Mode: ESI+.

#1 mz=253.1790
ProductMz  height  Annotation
79.056  0.21
83.085  0.10  C6H11+
85.066  0.07
91.051  0.07
93.072  0.17
97.096  0.10
107.084  0.14  C8H11+
109.067  0.11
119.084  0.09  C9H11+
129.075  0.19
141.088  0.12
143.078  0.07
145.101  0.06
147.119  0.38
161.100  0.09
161.127  0.13
171.118  0.09
189.125  0.19  C13H17O+ (loss of C2H8O2)
199.148  0.07  C15H19+ (loss of 3 H2O)
207.137  1.00  C13H19O2+ (loss of C2H6O)
207.212  0.08
247.088  0.07
Annotation: C15H25O3+; most likely C15H24O3 as [M+H]+. No structure assigned. A better scan would help confirm this. Elutes at 7.1 min.
Candidates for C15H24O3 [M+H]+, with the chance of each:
  ethyl 2-methyl-7-(5-oxocyclopenten-1-yl)heptanoate, CCOC(=O)C(C)CCCCCC1=CCCC1=O, p=0.11
  none of these, p=0.89

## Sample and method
Organism or sample type: Citrus sinensis
MS platform: maXis 4G
Material: leaf
Extract: ethanol (100%)
Project: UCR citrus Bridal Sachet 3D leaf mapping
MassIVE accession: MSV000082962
